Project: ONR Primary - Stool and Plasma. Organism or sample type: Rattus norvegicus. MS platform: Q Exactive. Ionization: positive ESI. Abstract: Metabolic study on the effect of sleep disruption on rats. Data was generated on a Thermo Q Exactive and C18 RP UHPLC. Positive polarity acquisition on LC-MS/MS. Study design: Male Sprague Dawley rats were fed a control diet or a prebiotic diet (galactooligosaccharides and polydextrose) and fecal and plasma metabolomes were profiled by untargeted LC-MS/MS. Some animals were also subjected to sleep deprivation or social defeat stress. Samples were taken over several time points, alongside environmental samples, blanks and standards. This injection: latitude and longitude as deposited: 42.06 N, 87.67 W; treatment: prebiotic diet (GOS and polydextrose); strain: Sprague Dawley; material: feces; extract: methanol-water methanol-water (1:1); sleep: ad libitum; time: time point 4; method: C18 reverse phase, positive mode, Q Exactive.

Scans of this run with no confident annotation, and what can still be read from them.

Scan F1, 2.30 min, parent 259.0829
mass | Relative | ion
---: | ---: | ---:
50.080 | 17 | 
66.883 | 17 | 
84.081 | 34 | 
87.867 | 20 | 
108.904 | 20 | 
140.067 | 35 | 
145.017 | 21 | 
170.931 | 22 | 
188.081 | 120 | C10H10N3O+
232.071 | 125 | C11H10N3O3+
259.082 | 999 | precursor
Assignment: Ion C12H11N4O3+, likely [M+H]+ of C12H10N4O3; structure open. Likely class: Pteridines and derivatives. A better scan would help confirm this. (p = 0.90).
Chance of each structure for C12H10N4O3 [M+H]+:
- 8-methoxy-7-methyl-1H-benzo[g]pteridine-2,4-dione, COc1cc2nc3[nH]c(=O)[nH]c(=O)c3nc2cc1C 0.09
- 11-hydroxylumichrome, Cc1cc2nc3[nH]c(=O)[nH]c(=O)c3nc2cc1CO 0.06
- none of these 0.85

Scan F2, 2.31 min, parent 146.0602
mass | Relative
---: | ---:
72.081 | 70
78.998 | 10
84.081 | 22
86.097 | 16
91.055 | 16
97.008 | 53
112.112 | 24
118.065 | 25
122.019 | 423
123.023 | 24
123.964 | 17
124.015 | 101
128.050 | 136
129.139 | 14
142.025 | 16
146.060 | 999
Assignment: Composition C9H8NO+; not identified further.

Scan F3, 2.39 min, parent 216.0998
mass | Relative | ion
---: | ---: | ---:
63.065 | 35 | 
85.065 | 38 | 
157.026 | 999 | C8H6NaO2+
193.016 | 100 | 
198.021 | 48 | 
216.100 | 174 | precursor
Assignment: Ion C11H15NNaO2+, likely [M+Na]+ of C11H15NO2; structure open. A better scan would help confirm this. (p = 0.76)
